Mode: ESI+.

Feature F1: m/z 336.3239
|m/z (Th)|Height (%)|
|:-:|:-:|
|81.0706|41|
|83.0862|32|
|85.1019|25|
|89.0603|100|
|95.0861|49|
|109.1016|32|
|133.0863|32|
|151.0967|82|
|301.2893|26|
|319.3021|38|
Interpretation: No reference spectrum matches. No formula scored well. Low-mass fragments fit 133.0863 C6H13O3+, 109.1016 C8H13+, 95.0861 C7H11+, 89.0603 C4H9O2+, 85.1019 C6H13+, 83.0862 C6H11+, 81.0706 C6H9+. Possible markers: 133.0863 (polyethylene glycol unit), 89.0603 (polyethylene glycol unit). Eluted at 9.9 min.

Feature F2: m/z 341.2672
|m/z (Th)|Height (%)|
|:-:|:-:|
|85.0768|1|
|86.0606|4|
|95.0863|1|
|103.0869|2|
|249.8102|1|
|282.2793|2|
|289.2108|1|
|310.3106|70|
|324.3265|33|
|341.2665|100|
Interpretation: The ion is C18H38NaO4+. This ion alone may not settle the call. Eluted at 9.9 min.

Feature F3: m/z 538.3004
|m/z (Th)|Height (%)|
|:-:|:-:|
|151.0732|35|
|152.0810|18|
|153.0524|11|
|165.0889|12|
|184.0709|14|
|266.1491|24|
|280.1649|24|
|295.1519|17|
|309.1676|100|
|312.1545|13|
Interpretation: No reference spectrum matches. Formula candidates: C26H45NNaO9+ 0.19. Eluted at 9.9 min.

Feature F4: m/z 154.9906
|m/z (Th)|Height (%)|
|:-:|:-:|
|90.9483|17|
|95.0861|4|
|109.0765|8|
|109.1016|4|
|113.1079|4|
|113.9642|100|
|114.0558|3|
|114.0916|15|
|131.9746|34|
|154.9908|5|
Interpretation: Probably not a sample metabolite as such: iron adduct ion, FeC4H7N2O+. (p = 0.92). Eluted at 10.0 min.

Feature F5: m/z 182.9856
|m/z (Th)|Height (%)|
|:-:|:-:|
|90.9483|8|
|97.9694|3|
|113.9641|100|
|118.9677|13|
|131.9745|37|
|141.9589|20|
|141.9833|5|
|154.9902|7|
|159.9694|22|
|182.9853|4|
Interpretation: Likely inorganic or metal-containing ion. (p = 0.80). Eluted at 10.0 min.

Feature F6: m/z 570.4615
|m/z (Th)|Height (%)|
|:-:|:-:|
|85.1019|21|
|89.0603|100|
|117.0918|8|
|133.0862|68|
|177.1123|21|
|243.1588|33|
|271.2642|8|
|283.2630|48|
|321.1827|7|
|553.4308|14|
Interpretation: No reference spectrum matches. No formula scored well. Low-mass fragments fit 133.0862 C6H13O3+, 117.0918 C6H13O2+, 89.0603 C4H9O2+, 85.1019 C6H13+. Possible markers: 133.0862 (polyethylene glycol unit), 89.0603 (polyethylene glycol unit). Eluted at 10.1 min.

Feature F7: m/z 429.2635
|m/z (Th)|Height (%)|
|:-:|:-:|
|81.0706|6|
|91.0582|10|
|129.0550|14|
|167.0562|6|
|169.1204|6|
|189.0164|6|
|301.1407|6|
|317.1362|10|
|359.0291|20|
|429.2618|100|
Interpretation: Likely siloxane background ion. A better scan would help confirm this. (p = 0.93). Eluted at 10.1 min.

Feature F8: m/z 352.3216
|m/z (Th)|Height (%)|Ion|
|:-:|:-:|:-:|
|81.0705|64|C6H9+|
|83.0862|19|C6H11+|
|95.0861|71|C7H11+|
|97.1018|13|C7H13+|
|109.1016|45|C8H13+|
|121.1016|12|C9H13+|
|123.1172|25|C9H15+|
|317.2840|16|C22H37O+ (H2O + NH3 lost)|
|335.2946|100|C22H39O2+ (NH3 lost)|
|352.3213|23|C22H42NO2+ (precursor)|
Interpretation: A weak lead: FA 22:3, C22H38O2, [M+NH4]+. (p = 0.55). Eluted at 10.1 min.

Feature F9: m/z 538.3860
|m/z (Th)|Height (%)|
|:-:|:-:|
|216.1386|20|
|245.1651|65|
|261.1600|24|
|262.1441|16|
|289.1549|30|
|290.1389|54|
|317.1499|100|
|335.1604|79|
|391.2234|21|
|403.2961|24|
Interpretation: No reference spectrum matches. Formula candidates: C29H52N3O6+ 0.17. Eluted at 10.1 min.

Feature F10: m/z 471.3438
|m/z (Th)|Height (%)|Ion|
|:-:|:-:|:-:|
|149.0963|14|C10H13O+|
|151.1119|6|C10H15O+|
|176.1073|18|C11H14NO+|
|178.1228|36|C11H16NO+|
|204.1020|8|C12H14NO2+|
|222.1127|14|C12H16NO3+|
|250.1077|100|C13H16NO4+|
|268.1182|26||
|324.1808|18||
|380.2433|8||
Interpretation: Ion formula probably C25H47N2O6+. This ion alone may not settle the call. (p = 0.57). Eluted at 10.1 min.

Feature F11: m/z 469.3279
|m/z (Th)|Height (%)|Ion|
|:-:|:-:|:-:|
|176.1073|23|C11H14NO+|
|202.0864|13|C12H12NO2+|
|206.0814|20|C11H12NO3+|
|220.0970|26|C12H14NO3+|
|238.1075|9|C12H16NO4+|
|248.0919|100|C13H14NO4+|
|266.1025|26||
|304.1544|7||
|322.1653|19||
|378.2278|15||
Interpretation: Ion C25H45N2O6+, likely [M+NH4]+ of C25H41NO6; structure open. (p = 0.81). Eluted at 10.2 min.

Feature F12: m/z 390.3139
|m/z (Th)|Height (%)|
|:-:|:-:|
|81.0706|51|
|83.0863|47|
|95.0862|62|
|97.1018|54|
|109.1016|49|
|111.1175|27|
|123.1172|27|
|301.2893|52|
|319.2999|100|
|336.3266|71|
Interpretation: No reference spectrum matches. No formula scored well. Low-mass fragments fit 123.1172 C9H15+, 111.1175 C8H15+, 109.1016 C8H13+, 97.1018 C7H13+, 95.0862 C7H11+, 83.0863 C6H11+, 81.0706 C6H9+. Eluted at 10.2 min.

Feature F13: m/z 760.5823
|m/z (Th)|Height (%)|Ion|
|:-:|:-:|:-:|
|85.1017|19|C6H13+|
|87.0447|12|C4H7O2+|
|89.0604|100|C4H9O2+|
|133.0860|51|C6H13O3+|
|148.0040|27||
|158.9641|10||
|177.1124|18|C8H17O4+|
|216.9229|15||
|226.9514|18||
|663.4585|9||
Interpretation: Ion formula probably C38H82NO13+. (p = 0.89). Eluted at 10.2 min.

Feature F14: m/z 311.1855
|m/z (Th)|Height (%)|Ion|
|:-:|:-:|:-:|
|79.0550|9|C6H7+|
|81.0706|12|C6H9+|
|109.0653|100|C7H9O+|
|125.0603|7|C7H9O2+|
|137.0592|4|C8H9O2+|
|153.0547|17|C8H9O3+|
|155.0709|5|C8H11O3+|
|171.0653|6|C8H11O4+|
|181.0498|87|C9H9O4+|
|199.0610|5|C9H11O5+|
Interpretation: Ion C17H27O5+, likely [M+H]+ of C17H26O5; structure open. (p = 0.89). Eluted at 10.2 min.
Possible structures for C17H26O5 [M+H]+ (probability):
- CC(C)COC(=O)C1=C(C(=O)OCC(C)C)C2(C)CCC1O2, p=11%
- dibutyl 3-oxatricyclo[3.2.1.02,4]octane-6,7-dicarboxylate, CCCCOC(=O)C1C2CC(C3OC23)C1C(=O)OCCCC, p=5%
- none of these, p=84%

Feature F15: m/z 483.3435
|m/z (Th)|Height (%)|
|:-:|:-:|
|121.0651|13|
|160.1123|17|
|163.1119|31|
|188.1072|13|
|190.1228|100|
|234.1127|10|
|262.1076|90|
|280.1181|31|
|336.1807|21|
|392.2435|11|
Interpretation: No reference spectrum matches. Formula candidates: C26H47N2O6+ 0.51. If C26H47N2O6+: main product ions: 262.1076 C14H16NO4+, 234.1127 C13H16NO3+, 190.1228 C12H16NO+, 188.1072 C12H14NO+, 163.1119 C11H15O+, 160.1123 C11H14N+, 121.0651 C8H9O+. Eluted at 10.2 min.

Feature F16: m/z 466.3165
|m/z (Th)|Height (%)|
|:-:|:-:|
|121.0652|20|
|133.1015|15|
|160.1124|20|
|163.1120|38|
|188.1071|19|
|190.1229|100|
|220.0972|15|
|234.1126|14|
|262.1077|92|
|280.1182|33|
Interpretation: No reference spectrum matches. Formula candidates: C26H44NO6+ 0.45. Low-mass fragments fit 163.1120 C11H15O+, 160.1124 C11H14N+, 133.1015 C10H13+, 121.0652 C8H9O+. Eluted at 10.2 min.

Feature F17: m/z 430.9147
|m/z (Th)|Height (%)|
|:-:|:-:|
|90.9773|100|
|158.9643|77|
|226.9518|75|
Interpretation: Probably not a sample metabolite as such: salt cluster ion, C6H6O12Na7+. (p = 0.84). Eluted at 10.4 min.

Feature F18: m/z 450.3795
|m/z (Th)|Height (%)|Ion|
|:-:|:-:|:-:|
|75.0448|28|C3H7O2+|
|81.0706|14|C6H9+|
|85.1019|17|C6H13+|
|95.0861|24|C7H11+|
|97.1018|14|C7H13+|
|109.1017|15|C8H13+|
|131.0706|27|C6H11O3+|
|267.2684|20||
|341.3055|100|C21H41O3+|
|415.3423|91|C24H47O5+ (H2O + NH3 lost)|
Interpretation: Tentatively 3-(2,3-Dihydroxypropoxy)-2-hydroxypropyl stearate, CCCCCCCCCCCCCCCCCC(=O)OCC(O)COCC(O)CO or a related isomer (C24H48O6, [M+NH4]+). (p = 0.51). Eluted at 10.4 min.
Possible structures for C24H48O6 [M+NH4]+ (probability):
- 3-(2,3-Dihydroxypropoxy)-2-hydroxypropyl stearate, CCCCCCCCCCCCCCCCCC(=O)OCC(O)COCC(O)CO, p=51%
- CCCCCCCCCCCCCCCCCC(=O)OC(CO)COCC(O)CO, p=9%
- CC(C)CCCCCCCCCCCCCCC(=O)OCC(O)COCC(O)CO, p=5%
- [2-(2,3-dihydroxypropoxy)-3-hydroxypropyl] octadecanoate, CCCCCCCCCCCCCCCCCC(=O)OCC(CO)OCC(O)CO, p=3%
- none of these, p=32%

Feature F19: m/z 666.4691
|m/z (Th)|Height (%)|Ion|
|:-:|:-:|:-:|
|176.1072|17|C11H14NO+|
|299.1757|25|C18H23N2O2+|
|317.1498|34|C17H21N2O4+|
|317.1864|100|C18H25N2O3+|
|345.1812|86|C19H25N2O4+|
|373.2491|15|C22H33N2O3+|
|389.1711|47||
|401.2439|35||
|445.2341|25||
|531.3800|12|C31H51N2O5+|
Interpretation: Ion formula probably C36H64N3O8+. (p = 0.63). Eluted at 10.4 min.

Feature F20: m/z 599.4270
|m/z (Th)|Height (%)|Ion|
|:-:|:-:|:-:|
|169.0497|38|C8H9O4+|
|230.1177|71|C14H16NO2+|
|231.1211|53||
|232.1333|83|C14H18NO2+|
|233.1367|63||
|276.1232|71|C15H18NO4+|
|277.1268|55||
|322.1286|96|C16H20NO6+|
|323.1320|100||
|379.1947|52||
Interpretation: Ion formula probably C32H59N2O8+. This ion alone may not settle the call. (p = 0.83). Eluted at 10.5 min.

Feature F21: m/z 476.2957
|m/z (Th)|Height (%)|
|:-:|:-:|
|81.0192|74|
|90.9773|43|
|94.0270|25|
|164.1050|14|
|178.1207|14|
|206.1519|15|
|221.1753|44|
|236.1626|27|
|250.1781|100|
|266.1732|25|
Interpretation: Ion formula probably C26H42N3O3S+. The call may need more than this one scan. Eluted at 10.5 min.

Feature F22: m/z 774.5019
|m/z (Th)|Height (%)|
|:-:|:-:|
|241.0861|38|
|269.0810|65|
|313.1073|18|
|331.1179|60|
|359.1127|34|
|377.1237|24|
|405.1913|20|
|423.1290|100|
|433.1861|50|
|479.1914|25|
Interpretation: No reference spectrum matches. No formula scored well. Eluted at 10.5 min.

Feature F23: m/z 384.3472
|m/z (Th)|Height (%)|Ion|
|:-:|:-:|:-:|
|83.0843|17||
|95.0841|13||
|97.0997|18||
|111.1151|11||
|121.0994|11||
|135.1149|13||
|149.1305|10||
|303.3051|20|C22H39+ (CH7NO3 lost)|
|321.3157|28|C22H41O+ (CH5NO2 lost)|
|338.3422|100|C22H44NO+ (CH2O2 lost)|
Interpretation: Ion C23H46NO3+, likely [M+H]+ of C23H45NO3; structure open. A better scan would help confirm this. (p = 0.75). Eluted at 10.5 min.

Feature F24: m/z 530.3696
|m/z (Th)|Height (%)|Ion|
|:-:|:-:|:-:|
|161.0599|24|C10H9O2+|
|163.0755|47|C10H11O2+|
|179.0704|13|C10H11O3+|
|181.0498|78|C9H9O4+|
|207.0654|40|C11H11O4+|
|209.0811|35|C11H13O4+|
|225.0759|18|C11H13O5+|
|235.0603|27|C12H11O5+|
|253.0709|100|C12H13O6+|
|309.1335|35||
Interpretation: Ion C28H52NO8+, likely [M+NH4]+ of C28H48O8; structure open. (p = 0.88). Eluted at 10.5 min.

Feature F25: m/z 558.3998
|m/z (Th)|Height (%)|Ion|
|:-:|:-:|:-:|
|97.1018|13|C7H13+|
|163.0756|31|C10H11O2+|
|181.0498|48|C9H9O4+|
|207.0655|27|C11H11O4+|
|209.0812|26|C11H13O4+|
|225.0761|15|C11H13O5+|
|235.0602|22|C12H11O5+|
|253.0709|100|C12H13O6+|
|309.1335|47||
|439.2693|25||
Interpretation: Tentatively tetrapentyl cyclohexane-1,2,4,5-tetracarboxylate, CCCCCOC(=O)C1CC(C(=O)OCCCCC)C(C(=O)OCCCCC)CC1C(=O)OCCCCC or a related isomer (C30H52O8, [M+NH4]+). Likely class: Carboxylic acids and derivatives. (p = 0.51). Eluted at 10.6 min.

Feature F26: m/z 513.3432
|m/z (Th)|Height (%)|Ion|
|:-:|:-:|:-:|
|161.0598|37|C10H9O2+|
|163.0755|73|C10H11O2+|
|179.0704|23|C10H11O3+|
|181.0497|89|C9H9O4+|
|181.0854|18||
|207.0654|65|C11H11O4+|
|209.0810|40|C11H13O4+|
|225.0760|25|C11H13O5+|
|235.0603|49|C12H11O5+|
|253.0708|100|C12H13O6+|
Interpretation: Ion C28H49O8+, likely [M+H]+ of C28H48O8; structure open. (p = 0.86). Eluted at 10.6 min.

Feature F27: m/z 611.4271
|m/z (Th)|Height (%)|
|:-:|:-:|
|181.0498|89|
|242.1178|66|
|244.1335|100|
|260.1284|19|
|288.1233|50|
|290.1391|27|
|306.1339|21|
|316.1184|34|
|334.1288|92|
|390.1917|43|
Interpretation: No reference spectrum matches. No formula scored well. Eluted at 10.6 min.

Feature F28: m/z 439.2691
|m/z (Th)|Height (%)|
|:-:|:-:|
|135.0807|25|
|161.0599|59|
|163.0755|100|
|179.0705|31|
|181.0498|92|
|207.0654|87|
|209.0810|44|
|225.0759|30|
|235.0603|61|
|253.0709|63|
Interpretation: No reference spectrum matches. Formula candidates: C24H39O7+ 0.50. If right, neutral C24H38O7, [M+H]+. If C24H39O7+: fragment formulas: 253.0709 C12H13O6+, 235.0603 C12H11O5+, 225.0759 C11H13O5+, 209.0810 C11H13O4+, 207.0654 C11H11O4+, 181.0498 C9H9O4+, 179.0705 C10H11O3+, 163.0755 C10H11O2+, 161.0599 C10H9O2+, 135.0807 C9H11O+. Eluted at 10.6 min.

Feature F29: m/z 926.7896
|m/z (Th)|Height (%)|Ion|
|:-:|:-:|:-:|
|83.0863|13|C6H11+|
|85.1019|100|C6H13+|
|97.1018|19|C7H13+|
|99.1174|18|C7H15+|
|111.1173|14|C8H15+|
|113.1329|10|C8H17+|
|117.0914|39|C6H13O2+|
|253.2891|10|C18H37+|
|311.3311|15|C21H43O+|
|369.3733|17|C24H49O2+|
Interpretation: Ion formula probably C51H108NO12+. (p = 0.62). Eluted at 10.6 min.
Possible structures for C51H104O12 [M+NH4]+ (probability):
- CCCCCCCCCCCCCCCCCCOCC(C)OCC(C)OCC(C)OCC(C)OCC(C)OCC(C)OCC(C)OCC(C)OCC(C)OCC(C)OCC(C)O (in silico), p=16%
- none of these, p=84%

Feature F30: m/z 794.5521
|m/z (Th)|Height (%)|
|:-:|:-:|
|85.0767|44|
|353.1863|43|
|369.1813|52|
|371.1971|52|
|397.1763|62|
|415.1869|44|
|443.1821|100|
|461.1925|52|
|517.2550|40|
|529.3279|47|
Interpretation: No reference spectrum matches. No formula scored well. Low-mass fragments fit 85.0767 C4H9N2+. Eluted at 10.7 min.

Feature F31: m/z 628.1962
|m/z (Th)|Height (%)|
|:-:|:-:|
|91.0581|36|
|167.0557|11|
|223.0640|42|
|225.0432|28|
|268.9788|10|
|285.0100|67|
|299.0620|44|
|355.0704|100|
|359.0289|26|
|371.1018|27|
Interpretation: Likely siloxane background ion. (p = 0.95). Eluted at 10.7 min.

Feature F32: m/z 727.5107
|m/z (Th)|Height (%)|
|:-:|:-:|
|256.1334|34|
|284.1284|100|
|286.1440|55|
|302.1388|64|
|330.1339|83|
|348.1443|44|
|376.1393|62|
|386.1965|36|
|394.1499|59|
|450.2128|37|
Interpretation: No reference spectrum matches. Formula candidates: C39H71N2O10+ 0.14. Eluted at 10.7 min.

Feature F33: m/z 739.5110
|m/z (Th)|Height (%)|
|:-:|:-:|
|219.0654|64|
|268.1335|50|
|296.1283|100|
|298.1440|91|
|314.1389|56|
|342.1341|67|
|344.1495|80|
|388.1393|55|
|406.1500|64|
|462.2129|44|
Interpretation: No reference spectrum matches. Formula candidates: C40H71N2O10+ 0.35. Eluted at 10.7 min.

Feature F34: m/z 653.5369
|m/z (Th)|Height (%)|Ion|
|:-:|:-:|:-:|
|81.0706|64|C6H9+|
|83.0863|24|C6H11+|
|93.0705|26|C7H9+|
|95.0862|67|C7H11+|
|97.1018|20|C7H13+|
|109.1017|31|C8H13+|
|121.1016|27|C9H13+|
|337.2741|100|C21H37O3+|
|599.5046|90|C39H67O4+ (3 H2O lost)|
|617.5147|51|C39H69O5+ (2 H2O lost)|
Interpretation: Ion formula probably C39H73O7+. Eluted at 10.8 min.

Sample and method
Sample origin: Mus musculus
Instrument: Q Exactive
Study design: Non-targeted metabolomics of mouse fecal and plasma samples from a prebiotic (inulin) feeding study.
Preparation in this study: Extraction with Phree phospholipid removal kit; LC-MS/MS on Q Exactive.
Extract: Phree phospholipid removal kit
Material: plasma
Treatment: inulin prebiotic
Title: Plasma and Fecal Samples
Keywords: metabolomics, plasma
Accession: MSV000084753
